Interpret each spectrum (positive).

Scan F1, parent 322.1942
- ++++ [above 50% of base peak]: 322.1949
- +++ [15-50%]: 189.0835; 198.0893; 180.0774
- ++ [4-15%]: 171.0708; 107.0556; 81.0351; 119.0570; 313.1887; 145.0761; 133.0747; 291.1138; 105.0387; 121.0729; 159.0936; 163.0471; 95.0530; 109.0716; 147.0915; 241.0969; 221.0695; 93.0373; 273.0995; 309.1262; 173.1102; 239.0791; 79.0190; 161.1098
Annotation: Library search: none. Formula: undetermined. Small ions: 147.0915 C9H11N2+, 145.0761 C9H9N2+. Elutes at 5.8 min.

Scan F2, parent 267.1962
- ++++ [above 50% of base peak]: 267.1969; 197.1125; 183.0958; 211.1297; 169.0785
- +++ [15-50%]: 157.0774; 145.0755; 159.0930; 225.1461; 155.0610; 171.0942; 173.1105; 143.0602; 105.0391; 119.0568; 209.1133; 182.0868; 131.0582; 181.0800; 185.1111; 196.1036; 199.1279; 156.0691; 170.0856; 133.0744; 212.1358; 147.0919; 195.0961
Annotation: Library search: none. Formula: undetermined. Elutes at 5.8 min.

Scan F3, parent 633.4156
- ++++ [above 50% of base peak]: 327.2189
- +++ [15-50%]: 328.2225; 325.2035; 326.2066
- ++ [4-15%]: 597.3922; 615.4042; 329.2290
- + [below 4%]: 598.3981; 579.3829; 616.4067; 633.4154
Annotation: Ion formula C40H57O6+; adduct and structure open. This ion alone may not settle the call. Elutes at 5.9 min.

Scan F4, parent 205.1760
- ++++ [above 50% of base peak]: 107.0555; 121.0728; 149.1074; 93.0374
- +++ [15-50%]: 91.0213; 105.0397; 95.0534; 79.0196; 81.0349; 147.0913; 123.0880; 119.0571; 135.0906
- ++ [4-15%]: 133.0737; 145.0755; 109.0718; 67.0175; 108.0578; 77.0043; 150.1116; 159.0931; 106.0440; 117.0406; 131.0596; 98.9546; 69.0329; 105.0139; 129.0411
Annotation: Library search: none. Formula: undetermined. Elutes at 5.9 min.

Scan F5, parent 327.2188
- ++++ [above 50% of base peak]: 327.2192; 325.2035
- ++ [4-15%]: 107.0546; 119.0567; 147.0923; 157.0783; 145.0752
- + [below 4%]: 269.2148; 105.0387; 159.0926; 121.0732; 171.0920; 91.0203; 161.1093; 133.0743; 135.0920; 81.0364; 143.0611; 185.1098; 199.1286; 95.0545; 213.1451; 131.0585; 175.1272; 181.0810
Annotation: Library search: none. Formula: undetermined. Small ions: 171.0920 C11H11N2+, 135.0920 C8H11N2+. Elutes at 6.1 min.

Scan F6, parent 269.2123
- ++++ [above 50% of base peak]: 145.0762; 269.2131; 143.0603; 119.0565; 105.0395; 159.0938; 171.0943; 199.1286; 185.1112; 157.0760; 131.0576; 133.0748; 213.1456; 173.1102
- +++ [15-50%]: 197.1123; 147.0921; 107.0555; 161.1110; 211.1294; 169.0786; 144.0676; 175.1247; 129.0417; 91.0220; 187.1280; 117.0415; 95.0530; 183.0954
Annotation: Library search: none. Formula: undetermined. Elutes at 6.2 min.

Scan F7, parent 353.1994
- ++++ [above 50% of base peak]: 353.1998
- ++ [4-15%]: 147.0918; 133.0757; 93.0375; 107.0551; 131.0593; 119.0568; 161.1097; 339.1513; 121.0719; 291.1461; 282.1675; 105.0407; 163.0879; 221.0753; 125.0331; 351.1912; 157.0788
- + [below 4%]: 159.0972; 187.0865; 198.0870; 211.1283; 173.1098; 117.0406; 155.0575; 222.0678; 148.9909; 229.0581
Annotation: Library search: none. Formula: undetermined. Small ions: 147.0918 C9H11N2+, 133.0757 C8H9N2+. Elutes at 6.3 min.

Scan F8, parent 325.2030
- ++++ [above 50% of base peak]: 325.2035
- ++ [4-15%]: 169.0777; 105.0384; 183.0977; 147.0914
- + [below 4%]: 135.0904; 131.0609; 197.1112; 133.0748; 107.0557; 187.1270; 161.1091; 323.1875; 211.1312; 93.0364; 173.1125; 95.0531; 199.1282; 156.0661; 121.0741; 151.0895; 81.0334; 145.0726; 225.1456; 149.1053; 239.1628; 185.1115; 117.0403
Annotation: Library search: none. Formula: undetermined. Small ions: 147.0914 C9H11N2+, 131.0609 C8H7N2+, 81.0334 C5H5O+. Elutes at 6.3 min.

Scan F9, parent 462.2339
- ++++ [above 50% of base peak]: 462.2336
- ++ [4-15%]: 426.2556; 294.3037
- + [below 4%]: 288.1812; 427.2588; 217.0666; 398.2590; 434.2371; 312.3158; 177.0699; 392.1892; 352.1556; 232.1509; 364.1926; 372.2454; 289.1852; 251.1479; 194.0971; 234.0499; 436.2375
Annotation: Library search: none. Formula: undetermined. Precursor loses CO to 434.2371, HCl to 426.2556. Elutes at 6.3 min.

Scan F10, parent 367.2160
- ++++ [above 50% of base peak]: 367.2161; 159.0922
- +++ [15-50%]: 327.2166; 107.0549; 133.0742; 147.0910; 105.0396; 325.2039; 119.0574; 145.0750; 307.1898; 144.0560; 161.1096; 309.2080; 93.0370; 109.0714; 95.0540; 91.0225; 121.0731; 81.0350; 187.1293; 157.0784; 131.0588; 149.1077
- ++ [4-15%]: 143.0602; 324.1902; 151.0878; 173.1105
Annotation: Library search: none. Formula: undetermined. Precursor loses C2H2O to 325.2039. Small ions: 159.0922 C10H11N2+, 149.1077 C9H13N2+, 144.0560 C8H6N3+, 143.0602 C9H7N2+. Possible markers: 159.0922 (tryptophan immonium). Elutes at 6.5 min.

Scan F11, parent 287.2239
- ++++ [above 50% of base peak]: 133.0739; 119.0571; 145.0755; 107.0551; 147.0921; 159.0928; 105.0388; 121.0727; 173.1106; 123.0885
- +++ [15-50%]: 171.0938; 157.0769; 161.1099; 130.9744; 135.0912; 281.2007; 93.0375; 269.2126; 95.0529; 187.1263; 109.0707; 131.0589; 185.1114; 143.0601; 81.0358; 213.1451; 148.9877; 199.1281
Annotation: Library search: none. Formula: undetermined. Precursor loses H2O to 269.2126. Small ions: 147.0921 C9H11N2+, 145.0755 C9H9N2+, 143.0601 C9H7N2+, 135.0912 C8H11N2+. Elutes at 6.5 min.

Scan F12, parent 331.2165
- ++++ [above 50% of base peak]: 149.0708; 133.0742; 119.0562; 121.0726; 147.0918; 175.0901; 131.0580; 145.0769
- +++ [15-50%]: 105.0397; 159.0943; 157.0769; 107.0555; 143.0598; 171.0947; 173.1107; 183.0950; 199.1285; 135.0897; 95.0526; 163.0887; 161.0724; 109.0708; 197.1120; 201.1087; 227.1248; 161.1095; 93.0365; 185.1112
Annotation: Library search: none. Formula: undetermined. Small ions: 147.0918 C9H11N2+, 143.0598 C9H7N2+. Elutes at 6.5 min.

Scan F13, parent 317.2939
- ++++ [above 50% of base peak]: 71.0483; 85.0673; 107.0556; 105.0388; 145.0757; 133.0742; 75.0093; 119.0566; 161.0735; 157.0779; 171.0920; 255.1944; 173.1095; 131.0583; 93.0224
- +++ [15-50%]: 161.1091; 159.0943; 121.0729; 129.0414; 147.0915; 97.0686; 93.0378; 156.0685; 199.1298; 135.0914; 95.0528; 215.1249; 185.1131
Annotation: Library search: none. Formula: undetermined. Small ions: 147.0915 C9H11N2+, 135.0914 C8H11N2+. Elutes at 6.6 min.

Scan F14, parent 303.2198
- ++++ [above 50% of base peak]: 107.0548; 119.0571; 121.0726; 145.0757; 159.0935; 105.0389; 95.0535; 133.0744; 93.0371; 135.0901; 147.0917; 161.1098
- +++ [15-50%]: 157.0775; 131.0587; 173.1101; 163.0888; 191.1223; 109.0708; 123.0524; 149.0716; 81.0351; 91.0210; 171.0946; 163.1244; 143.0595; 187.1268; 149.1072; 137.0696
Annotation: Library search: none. Formula: undetermined. Small ions: 149.1072 C9H13N2+, 147.0917 C9H11N2+. Elutes at 6.6 min.

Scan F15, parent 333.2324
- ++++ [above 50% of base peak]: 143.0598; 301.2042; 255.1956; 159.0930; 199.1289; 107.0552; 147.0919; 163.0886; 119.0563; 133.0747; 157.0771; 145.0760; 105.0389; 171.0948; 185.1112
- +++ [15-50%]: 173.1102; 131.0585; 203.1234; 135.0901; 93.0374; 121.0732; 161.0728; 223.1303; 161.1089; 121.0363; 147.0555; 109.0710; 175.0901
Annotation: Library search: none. Formula: undetermined. Small ions: 147.0919 C9H11N2+, 145.0760 C9H9N2+, 143.0598 C9H7N2+. Elutes at 6.6 min.

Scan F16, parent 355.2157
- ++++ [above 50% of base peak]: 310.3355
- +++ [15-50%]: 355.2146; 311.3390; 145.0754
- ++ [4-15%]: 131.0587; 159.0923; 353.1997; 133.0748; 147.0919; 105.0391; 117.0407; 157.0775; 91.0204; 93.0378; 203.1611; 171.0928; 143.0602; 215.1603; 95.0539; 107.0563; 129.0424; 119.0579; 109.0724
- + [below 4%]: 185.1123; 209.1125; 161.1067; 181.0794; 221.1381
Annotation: Tentative composition C23H28N2Na+. A better scan would help confirm this. Much of the strong signal is not assigned to this ion. Elutes at 6.6 min.

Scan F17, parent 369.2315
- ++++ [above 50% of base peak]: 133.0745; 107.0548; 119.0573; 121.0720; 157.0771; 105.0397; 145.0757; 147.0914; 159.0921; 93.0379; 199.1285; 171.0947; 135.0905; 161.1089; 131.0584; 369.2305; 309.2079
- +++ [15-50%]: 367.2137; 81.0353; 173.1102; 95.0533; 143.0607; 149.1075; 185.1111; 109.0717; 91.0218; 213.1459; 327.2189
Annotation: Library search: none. Formula: undetermined. Small ions: 159.0921 C10H11N2+, 149.1075 C9H13N2+, 147.0914 C9H11N2+, 145.0757 C9H9N2+, 143.0607 C9H7N2+. Possible markers: 159.0921 (tryptophan immonium). Elutes at 6.7 min.

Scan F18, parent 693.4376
- ++++ [above 50% of base peak]: 615.4045 [C40H55O5+ (C2H6O3 lost)]; 569.3981 [C39H53O3+]; 597.3936 [C40H53O4+ (C2H8O4 lost)]
- +++ [15-50%]: 616.4080; 551.3863; 571.4117; 570.4015; 598.3962; 553.4024 [C39H53O2+]; 587.4078 [C39H55O4+]; 675.4265 [C42H59O7+ (H2O lost)]; 579.3822 [C40H51O3+]; 657.4159 [C42H57O6+ (2 H2O lost)]; 109.0713; 552.3903
- ++ [4-15%]: 149.0715; 121.0726; 572.4185; 123.0889; 139.0854; 617.4104; 554.4069; 173.0742; 676.4288; 588.4116; 133.0743; 580.3854; 147.0920
Annotation: Tentative composition C42H61O8+. Estimated probability 0.59. Elutes at 6.7 min.
Chance of each structure for C42H60O8 [M+H]+: CC(=O)OC1CC(C)=CCCC(C)CC(=O)CC23C(=O)OC(C1C(C)C)C2CC(C)=C1CCC2=CCCC(C)(OC2=O)C(O)CCC(C)=CC13 22%; other 78%

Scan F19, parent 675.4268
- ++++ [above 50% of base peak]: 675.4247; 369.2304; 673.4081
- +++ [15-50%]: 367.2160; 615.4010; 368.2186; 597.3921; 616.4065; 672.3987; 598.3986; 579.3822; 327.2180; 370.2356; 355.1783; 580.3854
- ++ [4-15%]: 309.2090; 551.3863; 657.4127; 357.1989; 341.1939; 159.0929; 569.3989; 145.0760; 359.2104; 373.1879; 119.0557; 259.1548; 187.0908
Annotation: Tentative composition C42H59O7+. A better scan would help confirm this. Elutes at 6.7 min.

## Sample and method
Organism: Sarcophyton glaucum
Mass spectrometer: maXis
Preparation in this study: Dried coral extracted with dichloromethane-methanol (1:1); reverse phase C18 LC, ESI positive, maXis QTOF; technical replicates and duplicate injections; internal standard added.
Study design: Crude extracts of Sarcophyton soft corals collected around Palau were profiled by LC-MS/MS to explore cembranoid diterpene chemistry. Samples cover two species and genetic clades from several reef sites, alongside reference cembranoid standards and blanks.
Extract: dichloromethane-methanol (1:1)
Strain: S. glaucum clade F
Material: soft coral crude extract
Latitude and longitude as deposited: 7.27 N, 134.53 E
Setting: Short Drop-Off
Method: C18 reverse phase, ESI positive, maXis
Project: Sarcophyton coral samples from Palau
Tags: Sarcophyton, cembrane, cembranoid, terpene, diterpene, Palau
